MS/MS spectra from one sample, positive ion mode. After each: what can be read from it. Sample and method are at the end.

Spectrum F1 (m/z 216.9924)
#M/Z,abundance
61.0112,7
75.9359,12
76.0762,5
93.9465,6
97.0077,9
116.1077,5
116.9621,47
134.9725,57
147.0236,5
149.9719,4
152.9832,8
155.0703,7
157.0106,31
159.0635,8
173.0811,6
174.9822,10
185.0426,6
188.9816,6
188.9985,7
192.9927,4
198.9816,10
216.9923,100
Mass differences fit H2O to 198.9816, CO to 188.9985, C2H2O to 174.9822. RT = 0.3 min

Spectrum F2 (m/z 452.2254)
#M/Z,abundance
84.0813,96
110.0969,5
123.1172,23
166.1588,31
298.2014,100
Tentatively COC(=O)CCC(=O)OCCN1C(C)(C)CC(OC(=O)CCC(=O)OC)CC1(C)C or a related isomer (C21H35NO8, [M+Na]+). RT = 0.3 min.
Peak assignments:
  84.0813 = C5H10N+
  110.0969 = C7H12N+
  123.1172 = C9H15+
  166.1588 = C11H20N+
  298.2014 = C16H28NO4+
Possible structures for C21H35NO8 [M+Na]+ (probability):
  COC(=O)CCC(=O)OCCN1C(C)(C)CC(OC(=O)CCC(=O)OC)CC1(C)C: 0.49
  not listed: 0.51

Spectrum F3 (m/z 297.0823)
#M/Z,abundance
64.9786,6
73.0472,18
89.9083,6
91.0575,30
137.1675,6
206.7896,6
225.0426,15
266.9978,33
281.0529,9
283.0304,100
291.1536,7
Reads as iron adduct ion (FeC10H25O4S+). RT = 0.6 min

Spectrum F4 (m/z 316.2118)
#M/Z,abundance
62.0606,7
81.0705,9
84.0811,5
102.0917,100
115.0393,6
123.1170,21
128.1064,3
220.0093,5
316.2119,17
C16H30NO5+; most likely C16H29NO5 as [M+H]+. No structure assigned. Class: Fatty Acyls. RT = 0.8 min.
Peak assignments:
  62.0606 = C2H8NO+
  81.0705 = C6H9+
  84.0811 = C5H10N+
  102.0917 = C5H12NO+
  115.0393 = C5H7O3+
  123.1170 = C9H15+
  316.2119 = C16H30NO5+ precursor
Possible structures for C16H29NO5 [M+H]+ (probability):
  COC(=O)CCC(=O)OCCN1C(C)(C)CC(O)CC1(C)C: 0.11
  CC1(C)CC(OC(=O)CCCC(=O)O)CC(C)(C)N1CCO (in silico): 0.03
  COC(=O)CCC(=O)OC1CC(C)(C)N(CCO)C(C)(C)C1 (in silico): 0.03
  not listed: 0.83

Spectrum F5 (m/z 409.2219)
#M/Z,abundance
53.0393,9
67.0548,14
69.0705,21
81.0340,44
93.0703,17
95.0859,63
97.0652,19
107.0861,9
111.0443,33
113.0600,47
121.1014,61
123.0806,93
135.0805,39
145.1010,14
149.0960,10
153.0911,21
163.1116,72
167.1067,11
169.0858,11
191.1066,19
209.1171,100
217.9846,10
C22H33O7+; most likely C22H32O7 as [M+H]+. No structure assigned. RT = 4.1 min.
Peak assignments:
  53.0393 = C4H5+
  67.0548 = C5H7+
  69.0705 = C5H9+
  81.0340 = C5H5O+
  93.0703 = C7H9+
  95.0859 = C7H11+
  97.0652 = C6H9O+
  107.0861 = C8H11+
  111.0443 = C6H7O2+
  113.0600 = C6H9O2+
  121.1014 = C9H13+
  123.0806 = C8H11O+
  135.0805 = C9H11O+
  145.1010 = C11H13+
  149.0960 = C10H13O+
  153.0911 = C9H13O2+
  163.1116 = C11H15O+
  167.1067 = C10H15O2+
  169.0858 = C9H13O3+
  191.1066 = C12H15O2+
  209.1171 = C12H17O3+
Possible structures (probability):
  CCCC=CC=CC(=O)OC1C(C)OC2(C)C(OC(C)=O)C(C)C(=O)OC2C1C as [M+H]+ (in silico): 0.12
  Botcinin A, CCCCC(O)C=CC(=O)OC1C(C)OC2(C)C(OC(C)=O)C(C)C(=O)OC2C1C as [M+H-H2O]+: 0.07
  not listed: 0.81

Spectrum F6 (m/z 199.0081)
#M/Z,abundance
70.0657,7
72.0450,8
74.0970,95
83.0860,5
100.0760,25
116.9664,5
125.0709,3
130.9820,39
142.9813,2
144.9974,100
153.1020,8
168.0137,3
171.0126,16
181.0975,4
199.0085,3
Mass differences fit CO to 171.0126. RT = 0.4 min

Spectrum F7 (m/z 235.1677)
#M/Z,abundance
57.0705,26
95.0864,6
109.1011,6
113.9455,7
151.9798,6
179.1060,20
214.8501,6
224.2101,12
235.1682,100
Best ion formula, uncertain: C13H24NaO2+. Another ion of the same compound would help confirm this. RT = 4.3 min

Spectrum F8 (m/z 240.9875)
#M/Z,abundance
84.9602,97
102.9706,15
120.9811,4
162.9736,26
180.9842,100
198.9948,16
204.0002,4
Likely inorganic or metal-containing ion. A better scan would help confirm this. RT = 0.3 min

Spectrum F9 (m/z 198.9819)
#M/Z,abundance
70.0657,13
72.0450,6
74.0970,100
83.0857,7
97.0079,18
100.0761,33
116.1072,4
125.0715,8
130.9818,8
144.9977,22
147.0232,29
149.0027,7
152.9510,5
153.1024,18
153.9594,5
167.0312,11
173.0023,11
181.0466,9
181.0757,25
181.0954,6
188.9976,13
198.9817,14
Not annotated. RT = 0.3 min

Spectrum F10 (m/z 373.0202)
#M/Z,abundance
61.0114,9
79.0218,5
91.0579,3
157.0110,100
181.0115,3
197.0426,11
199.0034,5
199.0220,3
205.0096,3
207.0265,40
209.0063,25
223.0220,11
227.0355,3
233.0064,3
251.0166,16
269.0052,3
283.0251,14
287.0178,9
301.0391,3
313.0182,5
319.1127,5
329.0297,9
Tentative formulas, best first: C12H14NaO10S+ (77% of fragment height). RT = 0.3 min

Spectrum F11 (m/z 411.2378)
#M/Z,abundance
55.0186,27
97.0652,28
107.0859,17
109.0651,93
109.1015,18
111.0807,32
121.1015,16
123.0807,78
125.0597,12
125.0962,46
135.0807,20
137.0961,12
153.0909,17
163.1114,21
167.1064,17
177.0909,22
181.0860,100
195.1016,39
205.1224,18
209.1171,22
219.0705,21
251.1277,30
C22H35O7+; most likely C22H34O7 as [M+H]+. No structure assigned. RT = 5.1 min.
Peak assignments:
  55.0186 = C3H3O+
  97.0652 = C6H9O+
  107.0859 = C8H11+
  109.0651 = C7H9O+
  109.1015 = C8H13+
  111.0807 = C7H11O+
  121.1015 = C9H13+
  123.0807 = C8H11O+
  125.0597 = C7H9O2+
  125.0962 = C8H13O+
  135.0807 = C9H11O+
  137.0961 = C9H13O+
  153.0909 = C9H13O2+
  163.1114 = C11H15O+
  167.1064 = C10H15O2+
  177.0909 = C11H13O2+
  181.0860 = C10H13O3+
  195.1016 = C11H15O3+
  205.1224 = C13H17O2+
  209.1171 = C12H17O3+
  251.1277 = C14H19O4+
Possible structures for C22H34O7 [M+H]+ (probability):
  Botcinin K, CCCCCC=CC(=O)OC1C(C)C2OC(=O)C(C)C(O)C2(C)OC1(C)C(C)=O: 0.10
  not listed: 0.90

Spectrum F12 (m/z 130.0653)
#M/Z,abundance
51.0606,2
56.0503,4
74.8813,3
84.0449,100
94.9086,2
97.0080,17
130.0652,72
Best ion formula, uncertain: C9H8N+. Much of the strong signal is not assigned to this ion. RT = 3.8 min

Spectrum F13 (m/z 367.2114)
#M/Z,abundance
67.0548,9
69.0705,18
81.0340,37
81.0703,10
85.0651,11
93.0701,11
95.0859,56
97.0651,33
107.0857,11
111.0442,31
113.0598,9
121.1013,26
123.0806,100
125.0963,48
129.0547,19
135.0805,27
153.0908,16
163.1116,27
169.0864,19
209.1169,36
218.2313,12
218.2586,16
C20H31O6+; most likely C20H30O6 as [M+H]+. No structure assigned. RT = 3.9 min.
Peak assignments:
  67.0548 = C5H7+
  69.0705 = C5H9+
  81.0340 = C5H5O+
  81.0703 = C6H9+
  85.0651 = C5H9O+
  93.0701 = C7H9+
  95.0859 = C7H11+
  97.0651 = C6H9O+
  107.0857 = C8H11+
  111.0442 = C6H7O2+
  113.0598 = C6H9O2+
  121.1013 = C9H13+
  123.0806 = C8H11O+
  125.0963 = C8H13O+
  129.0547 = C6H9O3+
  135.0805 = C9H11O+
  153.0908 = C9H13O2+
  163.1116 = C11H15O+
  169.0864 = C9H13O3+
  209.1169 = C12H17O3+
Possible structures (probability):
  Botcinin E, CCCCC(O)C=CC(=O)OC1C(C)OC2(C)C(O)C(C)C(=O)OC2C1C as [M+H-H2O]+: 0.09
  CCCCC(O)C=CC(=O)OC1C(C)OC2(CO)CC(C)C(=O)OC2C1C as [M+H-H2O]+: 0.09
  CCCC=CC=CC(=O)OC1C(C)OC2(C)C(O)C(C)C(=O)OC2C1C as [M+H]+ (in silico): 0.08
  Botcinins D, CCCCC(O)C=CC(=O)OC1C(C)OC2(C)C=C(C)C(=O)OC2C1C as [M+H]+: 0.04
  not listed: 0.70

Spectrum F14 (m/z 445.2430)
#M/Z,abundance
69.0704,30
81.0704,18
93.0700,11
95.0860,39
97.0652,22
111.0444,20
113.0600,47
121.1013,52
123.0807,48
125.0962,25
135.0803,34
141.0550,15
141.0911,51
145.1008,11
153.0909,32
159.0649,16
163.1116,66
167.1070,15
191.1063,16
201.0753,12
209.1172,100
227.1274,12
Tentatively 3-O-acetyl-5-methylbotcinolide, CCCCC(O)C=CC(=O)OC1C(C)OC(=O)C(C)C(OC(C)=O)C(C)(O)C(O)C1C or a related isomer (C22H36O9, [M+H]+). RT = 4.1 min.
Peak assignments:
  69.0704 = C5H9+
  81.0704 = C6H9+
  93.0700 = C7H9+
  95.0860 = C7H11+
  97.0652 = C6H9O+
  111.0444 = C6H7O2+
  113.0600 = C6H9O2+
  121.1013 = C9H13+
  123.0807 = C8H11O+
  125.0962 = C8H13O+
  135.0803 = C9H11O+
  141.0550 = C7H9O3+
  141.0911 = C8H13O2+
  145.1008 = C11H13+
  153.0909 = C9H13O2+
  159.0649 = C7H11O4+
  163.1116 = C11H15O+
  167.1070 = C10H15O2+
  191.1063 = C12H15O2+
  201.0753 = C9H13O5+
  209.1172 = C12H17O3+
  227.1274 = C12H19O4+
Possible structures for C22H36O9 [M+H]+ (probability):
  3-O-acetyl-5-methylbotcinolide, CCCCC(O)C=CC(=O)OC1C(C)OC(=O)C(C)C(OC(C)=O)C(C)(O)C(O)C1C: 0.21
  not listed: 0.79

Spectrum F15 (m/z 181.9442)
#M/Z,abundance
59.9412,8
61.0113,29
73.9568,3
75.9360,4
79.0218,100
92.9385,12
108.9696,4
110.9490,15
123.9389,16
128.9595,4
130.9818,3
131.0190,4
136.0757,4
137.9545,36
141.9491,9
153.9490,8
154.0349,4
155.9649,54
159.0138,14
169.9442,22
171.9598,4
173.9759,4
Likely inorganic or metal-containing ion. RT = 0.3 min

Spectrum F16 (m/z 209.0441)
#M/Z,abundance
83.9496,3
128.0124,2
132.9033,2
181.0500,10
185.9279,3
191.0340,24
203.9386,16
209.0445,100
Ion formula C10H9O5+; adduct and structure open. A better scan would help confirm this. RT = 2.9 min.
Peak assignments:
  181.0500 = C9H9O4+
  191.0340 = C10H7O4+
  209.0445 = C10H9O5+ precursor

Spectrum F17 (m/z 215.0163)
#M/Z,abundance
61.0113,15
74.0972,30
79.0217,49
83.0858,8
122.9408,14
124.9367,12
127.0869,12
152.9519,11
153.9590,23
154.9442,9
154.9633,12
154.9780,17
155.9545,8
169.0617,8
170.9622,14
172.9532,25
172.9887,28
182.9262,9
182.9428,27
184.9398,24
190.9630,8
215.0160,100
Likely inorganic or metal-containing ion. RT = 0.3 min

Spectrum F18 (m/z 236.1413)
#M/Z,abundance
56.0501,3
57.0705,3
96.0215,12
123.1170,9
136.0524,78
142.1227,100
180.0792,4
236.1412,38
Fragments with one fitting formula: 142.1227 C8H16NO+, 123.1170 C9H15+. Tentative formulas, best first: C11H23ClNO2+ (100% of fragment height). RT = 3.2 min

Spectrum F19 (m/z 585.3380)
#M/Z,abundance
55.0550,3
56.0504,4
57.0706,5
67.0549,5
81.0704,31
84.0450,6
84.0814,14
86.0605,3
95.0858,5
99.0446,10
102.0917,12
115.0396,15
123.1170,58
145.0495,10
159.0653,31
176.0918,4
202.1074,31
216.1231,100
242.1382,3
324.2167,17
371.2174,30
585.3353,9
Best ion formula, uncertain: C29H49N2O10+. RT = 4.1 min.
Peak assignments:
  57.0706 = C4H9+
  67.0549 = C5H7+
  81.0704 = C6H9+
  84.0450 = C4H6NO+
  84.0814 = C5H10N+
  95.0858 = C7H11+
  99.0446 = C5H7O2+
  102.0917 = C5H12NO+
  115.0396 = C5H7O3+
  123.1170 = C9H15+
  145.0495 = C6H9O4+
  159.0653 = C7H11O4+
  202.1074 = C9H16NO4+
  216.1231 = C10H18NO4+
  324.2167 = C18H30NO4+
  371.2174 = C18H31N2O6+
  585.3353 = C29H49N2O10+ precursor

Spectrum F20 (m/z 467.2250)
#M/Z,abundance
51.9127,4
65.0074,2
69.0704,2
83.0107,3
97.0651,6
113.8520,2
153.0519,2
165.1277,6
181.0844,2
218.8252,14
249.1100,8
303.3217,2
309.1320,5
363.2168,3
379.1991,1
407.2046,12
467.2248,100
Best ion formula, uncertain: C22H36NaO9+. RT = 4.1 min.
Peak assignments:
  69.0704 = C5H9+
  83.0107 = C2H4NaO2+
  97.0651 = C6H9O+
  153.0519 = C6H10NaO3+
  165.1277 = C11H17O+
  181.0844 = C8H14NaO3+
  249.1100 = C12H18NaO4+
  309.1320 = C14H22NaO6+
  363.2168 = C21H31O5+
  407.2046 = C20H32NaO7+
  467.2248 = C22H36NaO9+ precursor
Possible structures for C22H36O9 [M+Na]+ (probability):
  3-O-acetyl-5-methylbotcinolide, CCCCC(O)C=CC(=O)OC1C(C)OC(=O)C(C)C(OC(C)=O)C(C)(O)C(O)C1C: 0.10
  not listed: 0.90

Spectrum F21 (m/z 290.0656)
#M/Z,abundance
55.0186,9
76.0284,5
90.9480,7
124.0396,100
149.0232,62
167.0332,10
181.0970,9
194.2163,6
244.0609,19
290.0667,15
C14H12NO6+; most likely C14H11NO6 as [M+H]+. No structure assigned. RT = 0.4 min.
Peak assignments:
  55.0186 = C3H3O+
  124.0396 = C6H6NO2+
  149.0232 = C8H5O3+
  244.0609 = C13H10NO4+
  290.0667 = C14H12NO6+ precursor

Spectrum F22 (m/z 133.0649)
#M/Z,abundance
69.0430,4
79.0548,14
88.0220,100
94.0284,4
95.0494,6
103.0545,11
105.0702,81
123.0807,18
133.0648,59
Ion formula C9H9O+; adduct and structure open. RT = 3.8 min

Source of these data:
Listed for the study as a whole: Botrytis cinerea, Bacillus subtilis
Instrument: Q Exactive HF
Method: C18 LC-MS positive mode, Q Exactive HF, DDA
Study: Botrytis-Bacillus - Interaction
Repository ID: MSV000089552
